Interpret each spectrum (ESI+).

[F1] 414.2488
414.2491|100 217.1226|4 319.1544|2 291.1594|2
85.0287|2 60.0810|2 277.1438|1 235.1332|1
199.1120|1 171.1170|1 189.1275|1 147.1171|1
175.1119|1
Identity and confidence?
Fragments with one fitting formula: 171.1170 C13H15+, 147.1171 C11H15+, 85.0287 C4H5O2+, 60.0810 C3H10N+. Collision energy 20.

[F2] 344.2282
89.0598|100(C4H9O2+) 85.0285|23(C4H5O2+) 56.9647|13 81.0699|12(C6H9+)
189.0432|12 173.0132|9 133.0858|8(C6H13O3+) 171.0323|7
95.0854|6(C7H11+) 84.9597|6 121.0649|5(C8H9O+) 91.0542|5(C7H7+)
79.0543|5(C6H7+) 84.0808|5 123.0437|5(C7H7O2+) 300.6886|5
234.7983|4
Identity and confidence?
[M+NH4]+ of C14H30O8; best candidate, uncertain: heptaethylene glycol, OCCOCCOCCOCCOCCOCCOCCO. Confidence 0.60. Collision energy 50.
Possible structures for C14H30O8 [M+NH4]+ (probability): heptaethylene glycol, OCCOCCOCCOCCOCCOCCOCCO, p=60%; other, p=40%

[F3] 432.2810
415.2545|100(C18H39O10+ (loss of NH3)) 432.2823|64(precursor) 133.0860|5(C6H13O3+) 177.1122|3
89.0598|2 393.0872|2 57.0587|2 309.1456|2
257.1756|1 386.1216|1 120.9207|1 163.2137|1
352.0330|1 246.9482|1 129.0763|1 195.8062|1
316.0520|1 103.0197|1 361.8671|1
What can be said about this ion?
Best ion formula, uncertain: C18H42NO10+. The call may need more than this one scan. Confidence 0.70. Collision energy 10.
Possible structures for C18H38O10 [M+NH4]+ (probability): Nonaethylene glycol, OCCOCCOCCOCCOCCOCCOCCOCCOCCO, p=48%; other, p=52%

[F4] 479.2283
285.1855|100(C19H25O2+) 479.2285|7(precursor) 303.1961|5(C19H27O3+) 303.1632|2
Which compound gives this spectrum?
C25H35O9+; most likely C25H34O9 as [M+H]+. No structure assigned. Confidence 0.74. Collision energy 10.
Possible structures for C25H34O9 [M+H]+ (probability): 2-methoxy-17beta-estradiol 3-O-(beta-glucuronate), COc1cc2c(cc1OC1OC(C(=O)O)C(O)C(O)C1O)CCC1C2CCC2(C)C(O)CCC12, p=9%; 4-methoxy-17beta-estradiol 3-O-(beta-glucuronate), COc1c(OC2OC(C(=O)O)C(O)C(O)C2O)ccc2c1CCC1C2CCC2(C)C(O)CCC12, p=9%; other, p=82%

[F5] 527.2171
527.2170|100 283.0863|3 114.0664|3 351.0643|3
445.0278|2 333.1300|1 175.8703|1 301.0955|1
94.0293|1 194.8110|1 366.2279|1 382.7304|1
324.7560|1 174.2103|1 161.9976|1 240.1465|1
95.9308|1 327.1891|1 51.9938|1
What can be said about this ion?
Fragments with one fitting formula: 114.0664 C4H8N3O+, 94.0293 C5H4NO+. Collision energy 10.

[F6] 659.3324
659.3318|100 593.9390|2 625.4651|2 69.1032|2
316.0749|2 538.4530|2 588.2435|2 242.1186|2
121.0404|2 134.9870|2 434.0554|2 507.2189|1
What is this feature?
Best ion formula, uncertain: C38H47N2O8+. A better scan would help confirm this. Collision energy 10.

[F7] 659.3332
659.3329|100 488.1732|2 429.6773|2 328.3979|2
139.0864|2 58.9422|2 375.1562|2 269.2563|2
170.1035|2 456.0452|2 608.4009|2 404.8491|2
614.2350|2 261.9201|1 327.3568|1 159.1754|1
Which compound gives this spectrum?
Best ion formula, uncertain: C38H47N2O8+. A better scan would help confirm this. Collision energy 10.

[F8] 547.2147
293.1389|100(C16H21O5+) 197.0814|23(C10H13O4+) 371.0628|9 185.0811|8(C9H13O4+)
212.0476|7 308.0926|5 213.0510|4 483.1156|4
547.2178|4(precursor) 389.0898|4 133.0859|3 363.9253|3
163.1921|3 311.1485|3 261.0311|3 89.0595|3
80.9301|3 392.6626|2 224.9370|2 347.9904|2
493.4362|2 332.3559|2 148.0411|1
What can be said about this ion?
Best ion formula, uncertain: C26H36NaO11+. This ion alone may not settle the call. Confidence 0.75. Collision energy 15.

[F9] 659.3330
182.1175|100(C10H16NO2+) 659.3326|21(precursor) 478.2241|6(C28H32NO6+) 131.0490|5(C9H7O+)
330.1703|4(C19H24NO4+) 114.0662|4 441.1239|3 468.6992|2
432.0251|2 330.9630|2 550.3060|2 318.3403|2
352.3561|2 495.7199|2 340.9611|2 369.2501|2
133.0468|1 232.2246|1 106.1436|1 127.9621|1
Identity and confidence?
C38H47N2O8+; most likely C38H46N2O8 as [M+H]+. No structure assigned. Confidence 0.85. Collision energy 25.
Possible structures for C38H46N2O8 [M+H]+ (probability): COC(=O)C1C(OC(=O)C2C(c3ccccc3)C(C(=O)OC3CC4CCC(C3C(=O)OC)N4C)C2c2ccccc2)CC2CCC1N2C, p=20%; COC(=O)C1C(OC(=O)C2C(C(=O)OC3CC4CCC(C3C(=O)OC)N4C)C(c3ccccc3)C2c2ccccc2)CC2CCC1N2C, p=17%; other, p=63%

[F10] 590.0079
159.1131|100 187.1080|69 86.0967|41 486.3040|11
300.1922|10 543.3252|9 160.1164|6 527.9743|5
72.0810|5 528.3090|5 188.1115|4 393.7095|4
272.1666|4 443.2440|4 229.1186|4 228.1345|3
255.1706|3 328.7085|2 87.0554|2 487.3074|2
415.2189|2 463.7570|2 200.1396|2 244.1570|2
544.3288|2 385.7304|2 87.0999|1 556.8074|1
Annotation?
Fragments with one fitting formula: 159.1131 C7H15N2O2+, 86.0967 C5H12N+. Collision energy 20.

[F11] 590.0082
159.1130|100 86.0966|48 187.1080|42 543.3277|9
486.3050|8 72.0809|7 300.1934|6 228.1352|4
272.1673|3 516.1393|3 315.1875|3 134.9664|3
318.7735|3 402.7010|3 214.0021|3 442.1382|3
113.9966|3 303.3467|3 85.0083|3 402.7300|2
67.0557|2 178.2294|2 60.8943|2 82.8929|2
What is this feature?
Fragments with one fitting formula: 159.1130 C7H15N2O2+, 86.0966 C5H12N+, 72.0809 C4H10N+. Collision energy 25.

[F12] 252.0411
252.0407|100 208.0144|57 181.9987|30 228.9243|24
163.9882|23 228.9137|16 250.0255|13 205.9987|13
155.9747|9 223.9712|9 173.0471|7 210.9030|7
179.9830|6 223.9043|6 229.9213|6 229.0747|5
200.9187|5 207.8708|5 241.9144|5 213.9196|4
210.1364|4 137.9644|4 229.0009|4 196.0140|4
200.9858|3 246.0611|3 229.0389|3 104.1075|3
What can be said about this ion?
Neutral losses: C2H6O to 205.9987. Collision energy 20.

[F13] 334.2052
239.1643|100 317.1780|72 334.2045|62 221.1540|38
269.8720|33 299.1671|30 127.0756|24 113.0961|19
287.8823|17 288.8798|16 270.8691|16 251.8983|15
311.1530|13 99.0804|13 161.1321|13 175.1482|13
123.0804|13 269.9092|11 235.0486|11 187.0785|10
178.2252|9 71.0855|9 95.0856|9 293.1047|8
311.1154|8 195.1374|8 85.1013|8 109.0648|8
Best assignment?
Formula candidates: C16H32NO4S+ 0.81. Top candidate: [M+H]+ of C16H31NO4S. Under C16H32NO4S+: fragments: 317.1780 C16H29O4S+, 299.1671 C16H27O3S+, 239.1643 C14H23O3+, 221.1540 C14H21O2+, 195.1374 C12H19O2+, 187.0785 C9H15O2S+, 175.1482 C13H19+, 161.1321 C12H17+, 127.0756 C7H11O2+, 123.0804 C8H11O+, 113.0961 C7H13O+, 109.0648 C7H9O+, 99.0804 C6H11O+, 95.0856 C7H11+, 85.1013 C6H13+, 71.0855 C5H11+. Neutral losses: NH3 to 317.1780, H2O + NH3 to 299.1671. Collision energy 20.

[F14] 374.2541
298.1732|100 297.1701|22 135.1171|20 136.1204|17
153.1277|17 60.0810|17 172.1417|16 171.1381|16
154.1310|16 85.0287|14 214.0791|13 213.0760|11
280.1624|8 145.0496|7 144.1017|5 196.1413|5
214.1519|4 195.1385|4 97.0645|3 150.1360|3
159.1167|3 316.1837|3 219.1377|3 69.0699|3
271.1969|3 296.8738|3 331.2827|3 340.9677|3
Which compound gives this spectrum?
Best ion formula, uncertain: C19H36NO6+. The call may need more than this one scan. Much of the strong signal is not assigned to this ion. Collision energy 20.

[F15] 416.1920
363.1438|100(C19H23O7+ (loss of 2 H2O + NH3)) 159.1169|67(C12H15+) 299.1279|10(C18H19O4+) 345.1326|9
317.1378|9 300.1558|7 282.1450|6 205.1224|5(C13H17O2+)
199.1119|4(C14H15O+) 89.0599|4(C4H9O2+) 271.1329|4 281.1176|4
327.1223|3 283.1341|3 133.0862|3 201.1274|2
381.1543|2 239.0653|2 371.2289|2 240.0689|2
381.2127|2 213.1253|2 303.1660|2 334.2028|2
255.1716|2 416.1960|2(precursor) 141.0187|2 333.0386|2
Annotation?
C19H30NO9+; most likely C19H26O9 as [M+NH4]+. No structure assigned. A better scan would help confirm this. Confidence 0.91. Collision energy 20.

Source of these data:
Study organism: Homo sapiens
Study: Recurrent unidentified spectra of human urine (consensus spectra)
